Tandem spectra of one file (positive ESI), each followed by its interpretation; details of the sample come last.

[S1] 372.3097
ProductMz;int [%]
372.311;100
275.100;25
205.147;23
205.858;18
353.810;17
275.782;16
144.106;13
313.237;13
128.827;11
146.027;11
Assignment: Ion formula probably C21H42NO4+. This spectrum alone may not be enough to confirm it. Much of the strong signal is not assigned to this ion. RT 5.5 min. Collision energy 15.

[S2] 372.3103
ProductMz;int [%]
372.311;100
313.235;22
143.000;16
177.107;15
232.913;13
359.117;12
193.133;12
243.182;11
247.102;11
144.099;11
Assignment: Ion formula probably C21H42NO4+. This spectrum alone may not be enough to confirm it. RT 5.7 min. Collision energy 15.

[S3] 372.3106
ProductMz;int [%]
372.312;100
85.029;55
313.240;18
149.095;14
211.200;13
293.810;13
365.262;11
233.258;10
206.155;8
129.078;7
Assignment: Ion formula probably C21H42NO4+. RT 6.5 min. Collision energy 15.

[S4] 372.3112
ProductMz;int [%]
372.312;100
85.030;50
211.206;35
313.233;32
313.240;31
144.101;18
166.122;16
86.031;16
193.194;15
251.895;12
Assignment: Ion formula probably C21H42NO4+. Likely class: Fatty Acyls. RT 6.9 min. Collision energy 15.
Assigned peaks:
  85.030 C4H5O2+
  144.101 C7H14NO2+
  166.122 C10H16NO+
  193.194 C14H25+
  211.206 C14H27O+
  372.312 C21H42NO4+ precursor

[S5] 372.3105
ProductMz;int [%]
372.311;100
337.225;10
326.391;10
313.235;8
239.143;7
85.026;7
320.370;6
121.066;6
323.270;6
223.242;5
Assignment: Ion formula probably C21H42NO4+. A better scan would help confirm this. RT 7.3 min. Collision energy 15.

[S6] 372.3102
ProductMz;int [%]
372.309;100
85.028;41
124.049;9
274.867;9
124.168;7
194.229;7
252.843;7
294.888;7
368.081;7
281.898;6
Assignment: Ion formula probably C21H42NO4+. A better scan would help confirm this. RT 7.5 min. Collision energy 15.

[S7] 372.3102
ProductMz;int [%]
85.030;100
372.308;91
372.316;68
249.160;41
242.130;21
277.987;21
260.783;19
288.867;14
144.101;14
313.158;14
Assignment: Ion formula probably C21H42NO4+. RT 7.5 min. Collision energy 15.

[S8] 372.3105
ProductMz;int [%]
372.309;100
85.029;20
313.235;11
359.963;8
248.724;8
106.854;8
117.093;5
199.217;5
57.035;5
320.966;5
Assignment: Ion formula probably C21H42NO4+. RT 7.7 min. Collision energy 15.

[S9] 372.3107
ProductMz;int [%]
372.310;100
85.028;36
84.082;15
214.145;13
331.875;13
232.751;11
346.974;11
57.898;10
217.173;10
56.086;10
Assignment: Ion formula probably C21H42NO4+. RT 8.2 min. Collision energy 15.

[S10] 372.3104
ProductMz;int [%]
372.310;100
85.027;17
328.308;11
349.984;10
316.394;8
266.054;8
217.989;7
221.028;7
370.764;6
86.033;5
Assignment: Ion formula probably C21H42NO4+. A better scan would help confirm this. RT 8.4 min. Collision energy 15.

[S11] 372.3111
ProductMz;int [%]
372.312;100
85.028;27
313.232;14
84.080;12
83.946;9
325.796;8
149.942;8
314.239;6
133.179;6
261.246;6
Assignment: Ion formula probably C21H42NO4+. A better scan would help confirm this. RT 8.5 min. Collision energy 15.

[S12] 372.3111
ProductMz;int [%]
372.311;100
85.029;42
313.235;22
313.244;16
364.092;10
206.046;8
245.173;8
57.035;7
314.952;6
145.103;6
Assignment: Ion formula probably C21H42NO4+. Likely class: Fatty Acyls. RT 8.5 min. Collision energy 15.
Assigned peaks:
  57.035 C3H5O+
  85.029 C4H5O2+
  245.173 C13H25O4+
  372.311 C21H42NO4+ precursor

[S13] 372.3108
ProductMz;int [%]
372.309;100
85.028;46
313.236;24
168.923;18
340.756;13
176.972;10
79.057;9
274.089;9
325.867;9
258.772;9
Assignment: Ion formula probably C21H42NO4+. A better scan would help confirm this. RT 8.7 min. Collision energy 15.

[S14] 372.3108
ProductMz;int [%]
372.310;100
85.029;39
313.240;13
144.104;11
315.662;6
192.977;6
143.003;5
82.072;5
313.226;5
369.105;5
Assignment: Ion formula C21H42NO4+; adduct and structure open. RT 8.7 min. Collision energy 15.

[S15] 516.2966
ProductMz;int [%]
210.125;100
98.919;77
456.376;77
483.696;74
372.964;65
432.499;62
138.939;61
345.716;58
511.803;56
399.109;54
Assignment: Ion formula probably C26H46NO7S+. This ion alone may not settle the call. Much of the strong signal is not assigned to this ion. RT 9.1 min. Collision energy 15.

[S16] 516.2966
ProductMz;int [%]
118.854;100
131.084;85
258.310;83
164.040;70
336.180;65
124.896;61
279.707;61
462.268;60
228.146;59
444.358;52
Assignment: Ion formula C26H46NO7S+; adduct and structure open. This ion alone may not settle the call. Much of the strong signal is not assigned to this ion. RT 9.2 min. Collision energy 15.

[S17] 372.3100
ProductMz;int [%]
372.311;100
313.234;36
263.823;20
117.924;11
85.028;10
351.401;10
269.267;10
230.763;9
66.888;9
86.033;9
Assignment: Ion formula probably C21H42NO4+. A better scan would help confirm this. RT 9.2 min. Collision energy 15.

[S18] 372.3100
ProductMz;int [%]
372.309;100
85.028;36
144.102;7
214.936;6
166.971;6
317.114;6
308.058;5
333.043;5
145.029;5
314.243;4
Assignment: Ion formula probably C21H42NO4+. Likely class: Fatty Acyls. RT 9.2 min. Collision energy 15.
Assigned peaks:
  85.028 C4H5O2+
  144.102 C7H14NO2+
  372.309 C21H42NO4+ precursor

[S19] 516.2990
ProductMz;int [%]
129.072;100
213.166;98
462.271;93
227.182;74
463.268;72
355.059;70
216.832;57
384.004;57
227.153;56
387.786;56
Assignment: Ion formula probably C26H46NO7S+. Much of the strong signal is not assigned to this ion. RT 9.4 min. Collision energy 15.

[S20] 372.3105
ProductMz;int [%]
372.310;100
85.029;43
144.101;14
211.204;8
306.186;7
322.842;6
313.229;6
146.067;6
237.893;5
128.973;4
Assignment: Ion formula probably C21H42NO4+. Likely class: Fatty Acyls. RT 9.9 min. Collision energy 15.
Assigned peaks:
  85.029 C4H5O2+
  144.101 C7H14NO2+
  211.204 C14H27O+
  372.310 C21H42NO4+ precursor

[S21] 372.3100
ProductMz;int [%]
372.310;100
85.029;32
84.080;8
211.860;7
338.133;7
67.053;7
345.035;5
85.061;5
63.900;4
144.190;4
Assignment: Ion formula probably C21H42NO4+. RT 10.1 min. Collision energy 15.

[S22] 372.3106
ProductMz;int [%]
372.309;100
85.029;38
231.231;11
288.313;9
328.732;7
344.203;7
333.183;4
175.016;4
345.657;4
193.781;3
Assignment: Ion formula probably C21H42NO4+. A better scan would help confirm this. RT 10.4 min. Collision energy 15.
Assigned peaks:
  85.029 C4H5O2+
  231.231 C14H31O2+
  372.309 C21H42NO4+ precursor

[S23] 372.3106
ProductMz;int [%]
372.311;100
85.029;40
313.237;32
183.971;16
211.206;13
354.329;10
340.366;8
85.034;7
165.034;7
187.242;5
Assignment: Ion formula probably C21H42NO4+. Likely class: Fatty Acyls. RT 10.4 min. Collision energy 15.
Assigned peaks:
  85.029 C4H5O2+
  211.206 C14H27O+
  372.311 C21H42NO4+ precursor

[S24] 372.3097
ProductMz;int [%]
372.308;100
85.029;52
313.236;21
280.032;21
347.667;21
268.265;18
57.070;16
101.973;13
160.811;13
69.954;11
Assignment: Ion formula probably C21H42NO4+. RT 11.4 min. Collision energy 15.

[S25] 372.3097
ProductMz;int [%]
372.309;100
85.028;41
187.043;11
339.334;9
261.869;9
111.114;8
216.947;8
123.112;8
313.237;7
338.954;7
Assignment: Ion formula probably C21H42NO4+. RT 11.4 min. Collision energy 15.

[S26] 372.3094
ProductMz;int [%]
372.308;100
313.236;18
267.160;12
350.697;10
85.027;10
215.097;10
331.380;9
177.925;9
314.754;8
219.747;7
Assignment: Ion formula probably C21H42NO4+. A better scan would help confirm this. RT 11.6 min. Collision energy 15.

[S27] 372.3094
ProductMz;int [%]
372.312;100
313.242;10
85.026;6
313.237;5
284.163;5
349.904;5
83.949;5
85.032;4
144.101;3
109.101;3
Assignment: Ion formula probably C21H42NO4+. A better scan would help confirm this. RT 11.6 min. Collision energy 15.

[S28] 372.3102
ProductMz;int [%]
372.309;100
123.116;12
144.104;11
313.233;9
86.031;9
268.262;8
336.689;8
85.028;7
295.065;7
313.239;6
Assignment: Ion formula probably C21H42NO4+. This spectrum alone may not be enough to confirm it. RT 11.8 min. Collision energy 15.

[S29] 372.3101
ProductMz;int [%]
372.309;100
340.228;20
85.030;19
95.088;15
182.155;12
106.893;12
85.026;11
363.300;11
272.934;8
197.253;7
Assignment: Ion formula C21H42NO4+; adduct and structure open. A better scan would help confirm this. RT 12.9 min. Collision energy 15.

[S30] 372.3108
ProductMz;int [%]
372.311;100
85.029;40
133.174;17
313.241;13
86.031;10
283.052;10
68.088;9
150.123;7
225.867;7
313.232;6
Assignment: Ion formula probably C21H42NO4+. RT 13.6 min. Collision energy 15.

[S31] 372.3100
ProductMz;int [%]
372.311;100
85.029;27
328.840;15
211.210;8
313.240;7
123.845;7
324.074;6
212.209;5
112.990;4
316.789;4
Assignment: Ion formula probably C21H42NO4+. RT 14.1 min. Collision energy 15.

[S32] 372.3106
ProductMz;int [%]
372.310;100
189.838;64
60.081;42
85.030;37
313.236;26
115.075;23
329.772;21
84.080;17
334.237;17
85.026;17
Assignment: Ion formula probably C21H42NO4+. A better scan would help confirm this. RT 14.8 min. Collision energy 15.

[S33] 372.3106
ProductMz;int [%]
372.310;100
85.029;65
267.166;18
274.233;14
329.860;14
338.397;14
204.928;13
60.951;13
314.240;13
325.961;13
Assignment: Ion formula probably C21H42NO4+. A better scan would help confirm this. RT 15.0 min. Collision energy 15.

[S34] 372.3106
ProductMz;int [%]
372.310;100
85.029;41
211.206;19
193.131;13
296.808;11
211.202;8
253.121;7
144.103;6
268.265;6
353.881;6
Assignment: Ion formula probably C21H42NO4+. Likely class: Fatty Acyls. RT 15.0 min. Collision energy 15.
Assigned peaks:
  85.029 C4H5O2+
  144.103 C7H14NO2+
  211.206 C14H27O+
  268.265 C17H34NO+
  372.310 C21H42NO4+ precursor

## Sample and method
Mass spectrometer: Waters SYNAPT G2-S
